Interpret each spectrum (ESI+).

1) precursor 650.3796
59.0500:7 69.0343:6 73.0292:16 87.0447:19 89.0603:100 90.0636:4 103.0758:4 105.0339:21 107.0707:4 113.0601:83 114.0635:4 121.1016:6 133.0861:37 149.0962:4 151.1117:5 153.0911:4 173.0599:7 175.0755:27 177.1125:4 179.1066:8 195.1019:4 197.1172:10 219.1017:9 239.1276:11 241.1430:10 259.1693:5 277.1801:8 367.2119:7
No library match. Formula: undetermined. Fragments with one fitting formula: 121.1016 C9H13+, 113.0601 C6H9O2+, 89.0603 C4H9O2+, 87.0447 C4H7O2+, 73.0292 C3H5O2+, 69.0343 C4H5O+, 59.0500 C3H7O+. Commonly read as 89.0603 (polyethylene glycol unit), though other structures fit. Elutes at 12.4 min.

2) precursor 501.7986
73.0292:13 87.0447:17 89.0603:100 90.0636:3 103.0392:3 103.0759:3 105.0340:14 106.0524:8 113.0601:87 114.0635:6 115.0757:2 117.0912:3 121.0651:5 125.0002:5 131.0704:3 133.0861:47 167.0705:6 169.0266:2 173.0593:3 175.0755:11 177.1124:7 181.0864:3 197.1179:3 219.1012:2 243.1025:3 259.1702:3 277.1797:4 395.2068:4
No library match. Formula: undetermined. Fragments with one fitting formula: 113.0601 C6H9O2+, 89.0603 C4H9O2+, 87.0447 C4H7O2+, 73.0292 C3H5O2+. Commonly read as 89.0603 (polyethylene glycol unit), though other structures fit. Elutes at 12.4 min.

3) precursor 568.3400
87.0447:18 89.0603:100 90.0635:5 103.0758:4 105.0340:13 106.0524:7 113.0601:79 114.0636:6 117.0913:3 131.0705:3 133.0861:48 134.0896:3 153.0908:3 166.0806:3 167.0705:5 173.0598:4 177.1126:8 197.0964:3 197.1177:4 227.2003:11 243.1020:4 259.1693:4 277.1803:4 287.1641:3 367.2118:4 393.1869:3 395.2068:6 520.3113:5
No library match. Formula: undetermined. Fragments with one fitting formula: 113.0601 C6H9O2+, 89.0603 C4H9O2+, 87.0447 C4H7O2+. Commonly read as 89.0603 (polyethylene glycol unit), though other structures fit. Elutes at 12.4 min.

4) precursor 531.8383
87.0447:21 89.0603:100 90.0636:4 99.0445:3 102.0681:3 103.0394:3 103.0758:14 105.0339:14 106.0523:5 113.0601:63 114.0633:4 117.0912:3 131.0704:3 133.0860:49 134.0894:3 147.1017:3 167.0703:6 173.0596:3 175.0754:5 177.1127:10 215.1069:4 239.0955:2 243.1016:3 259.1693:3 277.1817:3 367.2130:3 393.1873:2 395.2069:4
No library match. Formula: undetermined. Fragments with one fitting formula: 113.0601 C6H9O2+, 103.0758 C5H11O2+, 89.0603 C4H9O2+, 87.0447 C4H7O2+. Commonly read as 89.0603 (polyethylene glycol unit), though other structures fit. Elutes at 12.4 min.

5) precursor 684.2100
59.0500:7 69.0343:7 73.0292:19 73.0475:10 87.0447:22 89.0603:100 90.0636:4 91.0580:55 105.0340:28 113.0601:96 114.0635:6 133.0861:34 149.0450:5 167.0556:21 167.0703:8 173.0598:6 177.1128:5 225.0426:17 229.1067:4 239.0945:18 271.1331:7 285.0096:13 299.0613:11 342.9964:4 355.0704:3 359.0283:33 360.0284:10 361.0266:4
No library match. Formula: undetermined. Fragments with one fitting formula: 113.0601 C6H9O2+, 89.0603 C4H9O2+, 87.0447 C4H7O2+, 73.0292 C3H5O2+, 69.0343 C4H5O+, 59.0500 C3H7O+. Commonly read as 89.0603 (polyethylene glycol unit), though other structures fit. Elutes at 12.4 min.

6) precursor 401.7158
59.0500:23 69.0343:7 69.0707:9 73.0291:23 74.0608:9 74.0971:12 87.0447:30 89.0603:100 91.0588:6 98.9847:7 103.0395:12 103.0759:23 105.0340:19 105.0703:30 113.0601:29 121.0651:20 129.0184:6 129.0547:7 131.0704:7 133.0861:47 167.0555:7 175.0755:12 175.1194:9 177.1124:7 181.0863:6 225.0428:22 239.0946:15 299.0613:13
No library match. Formula: undetermined. Fragments with one fitting formula: 131.0704 C6H11O3+, 121.0651 C8H9O+, 113.0601 C6H9O2+, 105.0703 C8H9+, 103.0759 C5H11O2+, 103.0395 C4H7O3+, 89.0603 C4H9O2+, 87.0447 C4H7O2+, 74.0971 C4H12N+, 74.0608 C3H8NO+, 73.0291 C3H5O2+, 69.0707 C5H9+, 69.0343 C4H5O+, 59.0500 C3H7O+. Commonly read as 89.0603 (polyethylene glycol unit), though other structures fit. Elutes at 12.4 min.

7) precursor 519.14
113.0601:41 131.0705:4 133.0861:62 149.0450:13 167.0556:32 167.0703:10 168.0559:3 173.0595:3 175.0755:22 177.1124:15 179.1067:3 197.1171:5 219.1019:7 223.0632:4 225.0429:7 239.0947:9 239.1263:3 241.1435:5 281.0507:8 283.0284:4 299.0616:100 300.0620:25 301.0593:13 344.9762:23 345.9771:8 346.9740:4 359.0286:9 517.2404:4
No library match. Formula: undetermined. Fragments with one fitting formula: 149.0450 C5H9O5+, 113.0601 C6H9O2+. Elutes at 12.4 min.

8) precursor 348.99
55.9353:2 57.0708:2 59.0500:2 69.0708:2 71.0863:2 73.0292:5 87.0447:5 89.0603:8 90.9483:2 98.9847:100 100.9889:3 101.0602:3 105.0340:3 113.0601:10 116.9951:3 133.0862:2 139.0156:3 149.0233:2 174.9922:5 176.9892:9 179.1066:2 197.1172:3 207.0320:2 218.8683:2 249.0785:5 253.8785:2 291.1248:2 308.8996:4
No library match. Formula: undetermined. Fragments with one fitting formula: 113.0601 C6H9O2+, 89.0603 C4H9O2+, 87.0447 C4H7O2+, 73.0292 C3H5O2+. Elutes at 12.4 min.

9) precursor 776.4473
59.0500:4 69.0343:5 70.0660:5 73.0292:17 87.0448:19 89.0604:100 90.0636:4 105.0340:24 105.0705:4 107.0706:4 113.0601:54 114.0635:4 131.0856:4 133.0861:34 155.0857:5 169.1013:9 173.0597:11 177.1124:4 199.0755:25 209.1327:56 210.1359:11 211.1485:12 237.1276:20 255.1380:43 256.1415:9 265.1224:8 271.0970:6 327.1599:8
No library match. Formula: undetermined. Fragments with one fitting formula: 113.0601 C6H9O2+, 89.0604 C4H9O2+, 87.0448 C4H7O2+, 73.0292 C3H5O2+, 70.0660 C4H8N+, 69.0343 C4H5O+. Commonly read as 89.0604 (polyethylene glycol unit), though other structures fit. Elutes at 12.4 min.

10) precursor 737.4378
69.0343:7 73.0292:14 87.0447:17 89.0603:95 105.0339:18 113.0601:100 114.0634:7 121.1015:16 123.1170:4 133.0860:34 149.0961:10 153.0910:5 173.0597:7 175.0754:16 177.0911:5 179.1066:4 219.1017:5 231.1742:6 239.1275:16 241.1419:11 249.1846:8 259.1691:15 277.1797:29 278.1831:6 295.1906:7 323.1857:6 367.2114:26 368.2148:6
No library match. Formula: undetermined. Fragments with one fitting formula: 121.1015 C9H13+, 113.0601 C6H9O2+, 89.0603 C4H9O2+, 87.0447 C4H7O2+, 73.0292 C3H5O2+, 69.0343 C4H5O+. Commonly read as 89.0603 (polyethylene glycol unit), though other structures fit. Elutes at 12.4 min.

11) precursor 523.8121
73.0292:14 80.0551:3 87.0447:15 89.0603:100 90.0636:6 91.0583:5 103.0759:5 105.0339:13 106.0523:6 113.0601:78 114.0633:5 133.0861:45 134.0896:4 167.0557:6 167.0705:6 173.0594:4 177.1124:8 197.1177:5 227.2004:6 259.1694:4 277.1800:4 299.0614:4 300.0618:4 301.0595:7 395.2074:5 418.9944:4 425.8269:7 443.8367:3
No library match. Formula: undetermined. Fragments with one fitting formula: 113.0601 C6H9O2+, 89.0603 C4H9O2+, 87.0447 C4H7O2+, 73.0292 C3H5O2+. Commonly read as 89.0603 (polyethylene glycol unit), though other structures fit. Elutes at 12.4 min.

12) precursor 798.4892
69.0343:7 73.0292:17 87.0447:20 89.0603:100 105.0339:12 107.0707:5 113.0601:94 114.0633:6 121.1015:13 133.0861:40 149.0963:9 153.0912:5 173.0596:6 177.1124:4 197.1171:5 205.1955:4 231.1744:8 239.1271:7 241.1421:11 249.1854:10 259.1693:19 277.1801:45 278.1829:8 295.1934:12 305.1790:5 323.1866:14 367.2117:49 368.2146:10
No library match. Formula: undetermined. Fragments with one fitting formula: 121.1015 C9H13+, 113.0601 C6H9O2+, 89.0603 C4H9O2+, 87.0447 C4H7O2+, 73.0292 C3H5O2+, 69.0343 C4H5O+. Commonly read as 89.0603 (polyethylene glycol unit), though other structures fit. Elutes at 12.5 min.

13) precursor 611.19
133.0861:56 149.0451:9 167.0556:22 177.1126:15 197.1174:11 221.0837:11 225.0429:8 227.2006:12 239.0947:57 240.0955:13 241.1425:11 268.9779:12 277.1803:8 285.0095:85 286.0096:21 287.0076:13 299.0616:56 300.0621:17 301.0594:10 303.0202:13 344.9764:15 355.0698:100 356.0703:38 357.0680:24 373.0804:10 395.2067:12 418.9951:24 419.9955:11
Likely siloxane background ion. Estimated probability 0.95. Elutes at 12.5 min.

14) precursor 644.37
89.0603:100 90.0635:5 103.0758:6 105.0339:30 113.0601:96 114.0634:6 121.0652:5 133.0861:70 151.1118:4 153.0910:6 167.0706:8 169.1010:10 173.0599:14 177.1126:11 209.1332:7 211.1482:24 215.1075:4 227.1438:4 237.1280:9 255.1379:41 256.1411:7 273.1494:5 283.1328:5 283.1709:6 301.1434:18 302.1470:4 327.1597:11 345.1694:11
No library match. Formula: undetermined. Fragments with one fitting formula: 113.0601 C6H9O2+, 103.0758 C5H11O2+, 89.0603 C4H9O2+. Commonly read as 89.0603 (polyethylene glycol unit), though other structures fit. Elutes at 12.5 min.

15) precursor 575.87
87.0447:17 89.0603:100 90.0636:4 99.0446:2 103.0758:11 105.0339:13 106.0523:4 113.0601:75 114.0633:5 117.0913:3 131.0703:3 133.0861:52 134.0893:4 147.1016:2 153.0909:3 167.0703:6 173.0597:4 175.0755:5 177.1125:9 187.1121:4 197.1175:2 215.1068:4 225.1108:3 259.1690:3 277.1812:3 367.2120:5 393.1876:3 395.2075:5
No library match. Formula: undetermined. Fragments with one fitting formula: 113.0601 C6H9O2+, 103.0758 C5H11O2+, 89.0603 C4H9O2+, 87.0447 C4H7O2+. Commonly read as 89.0603 (polyethylene glycol unit), though other structures fit. Elutes at 12.5 min.

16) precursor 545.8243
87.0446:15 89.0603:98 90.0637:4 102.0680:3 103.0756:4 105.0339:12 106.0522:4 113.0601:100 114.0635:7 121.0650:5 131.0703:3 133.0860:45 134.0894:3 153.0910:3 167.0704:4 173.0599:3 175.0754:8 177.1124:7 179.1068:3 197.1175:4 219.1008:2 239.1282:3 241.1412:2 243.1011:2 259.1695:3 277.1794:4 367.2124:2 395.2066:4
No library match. Formula: undetermined. Fragments with one fitting formula: 121.0650 C8H9O+, 113.0601 C6H9O2+, 89.0603 C4H9O2+, 87.0446 C4H7O2+. Commonly read as 89.0603 (polyethylene glycol unit), though other structures fit. Elutes at 12.5 min.

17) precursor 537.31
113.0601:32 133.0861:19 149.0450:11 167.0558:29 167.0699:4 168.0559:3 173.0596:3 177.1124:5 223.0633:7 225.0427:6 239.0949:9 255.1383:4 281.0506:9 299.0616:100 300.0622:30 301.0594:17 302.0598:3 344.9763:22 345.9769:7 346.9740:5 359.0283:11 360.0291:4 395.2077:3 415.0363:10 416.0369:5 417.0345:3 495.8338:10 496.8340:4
Likely siloxane background ion. Estimated probability 0.95. Elutes at 12.5 min.

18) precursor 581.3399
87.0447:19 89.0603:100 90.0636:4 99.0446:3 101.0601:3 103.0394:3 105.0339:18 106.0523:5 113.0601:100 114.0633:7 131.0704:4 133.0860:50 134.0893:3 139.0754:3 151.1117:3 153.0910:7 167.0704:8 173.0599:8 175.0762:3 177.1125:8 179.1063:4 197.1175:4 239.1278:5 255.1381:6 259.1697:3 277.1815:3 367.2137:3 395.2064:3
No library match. Formula: undetermined. Fragments with one fitting formula: 113.0601 C6H9O2+, 89.0603 C4H9O2+, 87.0447 C4H7O2+. Commonly read as 89.0603 (polyethylene glycol unit), though other structures fit. Elutes at 12.5 min.

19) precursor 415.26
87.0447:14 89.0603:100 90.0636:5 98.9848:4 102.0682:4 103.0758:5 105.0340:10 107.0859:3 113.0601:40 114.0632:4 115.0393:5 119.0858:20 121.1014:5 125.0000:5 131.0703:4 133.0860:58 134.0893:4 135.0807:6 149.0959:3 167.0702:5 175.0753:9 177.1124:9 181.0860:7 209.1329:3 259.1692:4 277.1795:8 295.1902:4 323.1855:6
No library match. Formula: undetermined. Fragments with one fitting formula: 135.0807 C9H11O+, 119.0858 C9H11+, 115.0393 C5H7O3+, 113.0601 C6H9O2+, 89.0603 C4H9O2+, 87.0447 C4H7O2+. Commonly read as 89.0603 (polyethylene glycol unit), though other structures fit. Elutes at 12.5 min.

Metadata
Species: Theonella swinhoei
Instrument: Q Exactive
Material: whole sponge
Strain: yellow chemotype
Data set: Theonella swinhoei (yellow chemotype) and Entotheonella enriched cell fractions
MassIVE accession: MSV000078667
